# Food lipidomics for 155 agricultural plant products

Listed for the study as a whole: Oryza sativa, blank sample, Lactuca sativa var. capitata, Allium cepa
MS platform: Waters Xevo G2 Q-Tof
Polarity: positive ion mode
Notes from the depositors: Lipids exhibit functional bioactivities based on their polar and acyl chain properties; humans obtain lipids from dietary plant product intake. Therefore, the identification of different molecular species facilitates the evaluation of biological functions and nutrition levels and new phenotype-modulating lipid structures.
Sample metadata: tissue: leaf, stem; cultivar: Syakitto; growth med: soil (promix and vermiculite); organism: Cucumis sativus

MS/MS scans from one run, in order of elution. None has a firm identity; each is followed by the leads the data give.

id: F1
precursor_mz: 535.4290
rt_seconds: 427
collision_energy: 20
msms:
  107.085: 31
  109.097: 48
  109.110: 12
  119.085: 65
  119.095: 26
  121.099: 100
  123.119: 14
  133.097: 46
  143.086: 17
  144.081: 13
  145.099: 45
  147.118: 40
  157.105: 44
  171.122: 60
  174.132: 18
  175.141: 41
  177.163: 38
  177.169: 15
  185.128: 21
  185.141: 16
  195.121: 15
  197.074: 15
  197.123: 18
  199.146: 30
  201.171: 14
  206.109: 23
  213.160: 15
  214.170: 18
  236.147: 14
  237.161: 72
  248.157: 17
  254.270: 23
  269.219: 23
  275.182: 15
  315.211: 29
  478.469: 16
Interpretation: Best ion formula, uncertain: C40H55+. A better scan would help confirm this. Much of the strong signal is not assigned to this ion.

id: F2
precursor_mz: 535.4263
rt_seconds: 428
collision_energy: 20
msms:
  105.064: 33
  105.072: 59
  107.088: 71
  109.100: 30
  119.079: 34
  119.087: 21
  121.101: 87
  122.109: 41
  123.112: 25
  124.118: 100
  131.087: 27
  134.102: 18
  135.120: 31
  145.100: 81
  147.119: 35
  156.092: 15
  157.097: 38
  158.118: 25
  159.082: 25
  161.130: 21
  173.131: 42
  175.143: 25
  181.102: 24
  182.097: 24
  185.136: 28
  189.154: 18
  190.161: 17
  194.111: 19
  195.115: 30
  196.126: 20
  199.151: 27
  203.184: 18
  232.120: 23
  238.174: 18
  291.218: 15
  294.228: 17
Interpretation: Best ion formula, uncertain: C40H55+. A better scan would help confirm this. Much of the strong signal is not assigned to this ion.

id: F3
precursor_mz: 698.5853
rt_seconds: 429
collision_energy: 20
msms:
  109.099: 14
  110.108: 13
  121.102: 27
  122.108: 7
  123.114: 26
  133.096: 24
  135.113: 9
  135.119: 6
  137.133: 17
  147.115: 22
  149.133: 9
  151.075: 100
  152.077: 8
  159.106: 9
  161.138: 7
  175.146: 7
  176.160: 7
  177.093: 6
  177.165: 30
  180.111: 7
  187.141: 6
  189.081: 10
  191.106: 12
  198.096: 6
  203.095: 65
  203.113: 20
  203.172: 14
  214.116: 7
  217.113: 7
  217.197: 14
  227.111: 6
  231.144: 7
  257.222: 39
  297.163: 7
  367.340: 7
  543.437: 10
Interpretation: Fragments with one fitting formula: 149.133 C11H17+, 137.133 C10H17+, 133.096 C5H13N2O2+, 121.102 C9H13+.

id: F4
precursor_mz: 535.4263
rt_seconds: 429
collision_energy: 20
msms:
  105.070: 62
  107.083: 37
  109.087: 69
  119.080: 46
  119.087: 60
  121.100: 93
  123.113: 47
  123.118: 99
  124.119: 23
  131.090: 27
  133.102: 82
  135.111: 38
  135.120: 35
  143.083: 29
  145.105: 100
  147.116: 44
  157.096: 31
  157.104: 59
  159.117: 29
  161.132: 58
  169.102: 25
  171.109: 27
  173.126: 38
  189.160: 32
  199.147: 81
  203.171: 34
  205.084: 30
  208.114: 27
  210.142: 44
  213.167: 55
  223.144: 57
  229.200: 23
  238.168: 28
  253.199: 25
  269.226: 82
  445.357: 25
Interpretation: Best ion formula, uncertain: C40H55+. A better scan would help confirm this. Much of the strong signal is not assigned to this ion.

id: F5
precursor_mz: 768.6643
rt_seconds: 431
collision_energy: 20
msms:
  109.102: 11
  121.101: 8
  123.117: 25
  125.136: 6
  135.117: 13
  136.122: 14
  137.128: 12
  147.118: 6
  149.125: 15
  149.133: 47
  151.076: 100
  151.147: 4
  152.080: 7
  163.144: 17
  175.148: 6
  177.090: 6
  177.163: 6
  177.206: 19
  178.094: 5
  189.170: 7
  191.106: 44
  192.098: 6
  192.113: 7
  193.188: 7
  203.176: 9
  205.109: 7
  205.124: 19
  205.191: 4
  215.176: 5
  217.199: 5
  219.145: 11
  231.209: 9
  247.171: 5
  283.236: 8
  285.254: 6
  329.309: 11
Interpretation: Best ion formula, uncertain: C53H86NO2+.
Peaks:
  m/z 247.171 C16H23O2+
  m/z 231.209 C17H27+
  m/z 205.124 C13H17O2+
  m/z 191.106 C12H15O2+
  m/z 177.163 C13H21+
  m/z 177.090 C11H13O2+
  m/z 175.148 C13H19+
  m/z 151.147 C11H19+
  m/z 151.076 C9H11O2+
  m/z 149.133 C11H17+
  m/z 147.118 C11H15+
  m/z 135.117 C10H15+
  m/z 123.117 C9H15+
  m/z 121.101 C9H13+
  m/z 109.102 C8H13+
Possible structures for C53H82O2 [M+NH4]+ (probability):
  plastoquinol-9, CC(C)=CCCC(C)=CCCC(C)=CCCC(C)=CCCC(C)=CCCC(C)=CCCC(C)=CCCC(C)=CCCC(C)=CCc1cc(O)c(C)c(C)c1O, p=0.10
  something else, p=0.90

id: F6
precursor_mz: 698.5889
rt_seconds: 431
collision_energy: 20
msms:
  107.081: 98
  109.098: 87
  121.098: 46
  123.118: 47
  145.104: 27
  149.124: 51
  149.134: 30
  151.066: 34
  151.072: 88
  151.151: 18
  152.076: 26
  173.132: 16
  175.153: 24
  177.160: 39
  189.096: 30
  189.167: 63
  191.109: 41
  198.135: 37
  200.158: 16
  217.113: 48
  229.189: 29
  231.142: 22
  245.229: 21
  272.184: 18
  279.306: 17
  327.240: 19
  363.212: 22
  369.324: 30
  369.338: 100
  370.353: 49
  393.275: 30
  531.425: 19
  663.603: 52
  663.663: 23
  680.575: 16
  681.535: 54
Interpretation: Losses from the precursor: H2O to 680.575. Fragments with one fitting formula: 149.134 C11H17+, 123.118 C9H15+.

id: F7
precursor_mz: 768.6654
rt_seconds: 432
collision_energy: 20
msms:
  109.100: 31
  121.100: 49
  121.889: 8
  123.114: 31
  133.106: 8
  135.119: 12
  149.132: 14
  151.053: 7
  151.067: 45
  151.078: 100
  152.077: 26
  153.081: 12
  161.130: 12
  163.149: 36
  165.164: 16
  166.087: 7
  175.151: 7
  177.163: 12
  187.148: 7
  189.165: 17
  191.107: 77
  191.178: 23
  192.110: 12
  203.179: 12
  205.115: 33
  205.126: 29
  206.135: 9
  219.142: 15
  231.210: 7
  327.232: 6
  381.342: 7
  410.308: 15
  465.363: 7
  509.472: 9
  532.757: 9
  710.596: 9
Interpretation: Best ion formula, uncertain: C53H86NO2+. A better scan would help confirm this. Much of the strong signal is not assigned to this ion.

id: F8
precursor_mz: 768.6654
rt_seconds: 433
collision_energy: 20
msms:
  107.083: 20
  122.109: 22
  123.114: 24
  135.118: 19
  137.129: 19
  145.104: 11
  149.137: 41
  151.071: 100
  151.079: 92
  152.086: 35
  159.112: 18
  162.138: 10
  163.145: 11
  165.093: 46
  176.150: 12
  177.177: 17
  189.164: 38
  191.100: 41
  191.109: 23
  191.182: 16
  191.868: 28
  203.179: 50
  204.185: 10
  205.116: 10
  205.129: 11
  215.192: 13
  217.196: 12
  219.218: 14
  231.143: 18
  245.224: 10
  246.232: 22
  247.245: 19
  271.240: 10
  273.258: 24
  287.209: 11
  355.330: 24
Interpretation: Best ion formula, uncertain: C53H86NO2+. A better scan would help confirm this. Much of the strong signal is not assigned to this ion.

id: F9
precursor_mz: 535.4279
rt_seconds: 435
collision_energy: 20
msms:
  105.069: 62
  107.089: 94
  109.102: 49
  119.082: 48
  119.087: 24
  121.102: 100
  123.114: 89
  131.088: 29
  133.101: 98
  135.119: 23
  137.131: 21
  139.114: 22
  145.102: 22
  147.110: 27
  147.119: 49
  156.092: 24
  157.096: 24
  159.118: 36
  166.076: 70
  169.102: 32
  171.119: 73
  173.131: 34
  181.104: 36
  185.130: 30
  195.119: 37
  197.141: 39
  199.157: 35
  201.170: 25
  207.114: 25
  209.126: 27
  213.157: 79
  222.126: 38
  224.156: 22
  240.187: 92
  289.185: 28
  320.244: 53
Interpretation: Best ion formula, uncertain: C40H55+. A better scan would help confirm this.

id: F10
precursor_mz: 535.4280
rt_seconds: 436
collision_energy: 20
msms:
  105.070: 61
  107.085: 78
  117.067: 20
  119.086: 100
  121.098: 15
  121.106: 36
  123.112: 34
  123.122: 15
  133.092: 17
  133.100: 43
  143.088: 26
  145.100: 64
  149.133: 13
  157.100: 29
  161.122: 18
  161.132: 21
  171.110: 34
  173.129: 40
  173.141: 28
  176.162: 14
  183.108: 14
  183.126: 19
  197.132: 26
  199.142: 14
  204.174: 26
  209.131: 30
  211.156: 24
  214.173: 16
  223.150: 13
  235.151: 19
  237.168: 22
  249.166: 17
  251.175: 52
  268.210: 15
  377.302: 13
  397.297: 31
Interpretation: Best ion formula, uncertain: C40H55+. A better scan would help confirm this. Much of the strong signal is not assigned to this ion.

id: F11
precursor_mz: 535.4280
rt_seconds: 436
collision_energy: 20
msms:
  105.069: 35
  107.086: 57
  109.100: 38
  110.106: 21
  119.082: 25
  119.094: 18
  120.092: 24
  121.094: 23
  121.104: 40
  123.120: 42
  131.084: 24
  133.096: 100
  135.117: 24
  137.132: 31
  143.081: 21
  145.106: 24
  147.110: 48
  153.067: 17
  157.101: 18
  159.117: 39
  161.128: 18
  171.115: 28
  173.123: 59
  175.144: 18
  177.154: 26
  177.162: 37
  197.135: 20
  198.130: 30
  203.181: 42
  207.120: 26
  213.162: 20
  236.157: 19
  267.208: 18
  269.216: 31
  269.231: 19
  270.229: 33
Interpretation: Best ion formula, uncertain: C40H55+. A better scan would help confirm this. Much of the strong signal is not assigned to this ion.

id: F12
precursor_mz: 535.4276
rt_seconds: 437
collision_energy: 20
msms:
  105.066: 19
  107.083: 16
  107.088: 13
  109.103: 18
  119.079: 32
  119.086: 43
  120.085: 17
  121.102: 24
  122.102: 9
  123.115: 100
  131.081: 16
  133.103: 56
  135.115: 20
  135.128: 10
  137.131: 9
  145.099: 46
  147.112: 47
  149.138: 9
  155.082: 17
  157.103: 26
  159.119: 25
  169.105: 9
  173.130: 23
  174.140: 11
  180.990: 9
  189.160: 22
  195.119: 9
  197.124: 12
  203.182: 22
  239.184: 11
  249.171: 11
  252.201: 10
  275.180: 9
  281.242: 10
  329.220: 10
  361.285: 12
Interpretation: Best ion formula, uncertain: C40H55+. A better scan would help confirm this. Much of the strong signal is not assigned to this ion.

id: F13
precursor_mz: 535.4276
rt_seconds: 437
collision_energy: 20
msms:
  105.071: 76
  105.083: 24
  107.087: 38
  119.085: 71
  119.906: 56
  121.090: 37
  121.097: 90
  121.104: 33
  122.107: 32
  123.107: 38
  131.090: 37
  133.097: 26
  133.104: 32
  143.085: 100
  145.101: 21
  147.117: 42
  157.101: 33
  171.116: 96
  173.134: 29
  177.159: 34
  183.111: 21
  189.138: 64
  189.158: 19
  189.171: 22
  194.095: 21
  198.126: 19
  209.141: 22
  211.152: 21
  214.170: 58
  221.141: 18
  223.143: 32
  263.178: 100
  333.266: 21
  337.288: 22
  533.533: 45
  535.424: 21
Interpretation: Best ion formula, uncertain: C40H55+. A better scan would help confirm this. Much of the strong signal is not assigned to this ion.

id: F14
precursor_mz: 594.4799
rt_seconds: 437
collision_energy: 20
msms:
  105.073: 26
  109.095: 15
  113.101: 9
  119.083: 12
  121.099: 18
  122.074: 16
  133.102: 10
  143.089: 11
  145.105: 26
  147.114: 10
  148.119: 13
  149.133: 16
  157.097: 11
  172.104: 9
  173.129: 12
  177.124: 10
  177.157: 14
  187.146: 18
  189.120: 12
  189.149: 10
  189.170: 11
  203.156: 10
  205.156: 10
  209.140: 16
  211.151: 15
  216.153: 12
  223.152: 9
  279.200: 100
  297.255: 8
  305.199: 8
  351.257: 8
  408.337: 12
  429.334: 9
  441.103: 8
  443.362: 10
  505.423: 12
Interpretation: Fragments with one fitting formula: 149.133 C11H17+, 133.102 C10H13+.

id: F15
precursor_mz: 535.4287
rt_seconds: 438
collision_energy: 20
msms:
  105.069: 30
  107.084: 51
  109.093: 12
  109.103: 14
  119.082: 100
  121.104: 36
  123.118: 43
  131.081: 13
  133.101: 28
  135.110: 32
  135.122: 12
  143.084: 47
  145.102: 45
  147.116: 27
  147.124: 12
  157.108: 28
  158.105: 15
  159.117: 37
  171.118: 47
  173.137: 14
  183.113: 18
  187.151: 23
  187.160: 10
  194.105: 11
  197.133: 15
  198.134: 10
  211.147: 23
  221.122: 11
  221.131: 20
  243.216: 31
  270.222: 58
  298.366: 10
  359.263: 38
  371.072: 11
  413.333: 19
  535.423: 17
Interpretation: Best ion formula, uncertain: C40H55+. A better scan would help confirm this. Much of the strong signal is not assigned to this ion.

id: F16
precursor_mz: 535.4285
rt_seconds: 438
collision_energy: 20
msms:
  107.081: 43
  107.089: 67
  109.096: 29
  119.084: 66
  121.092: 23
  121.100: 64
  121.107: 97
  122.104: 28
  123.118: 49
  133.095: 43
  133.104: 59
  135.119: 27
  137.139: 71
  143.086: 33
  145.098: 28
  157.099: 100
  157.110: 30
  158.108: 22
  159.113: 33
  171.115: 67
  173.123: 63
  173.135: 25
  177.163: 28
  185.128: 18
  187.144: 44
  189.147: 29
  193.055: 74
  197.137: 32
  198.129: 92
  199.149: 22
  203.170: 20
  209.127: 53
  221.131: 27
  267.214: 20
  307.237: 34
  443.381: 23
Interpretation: Best ion formula, uncertain: C40H55+. A better scan would help confirm this. Much of the strong signal is not assigned to this ion.
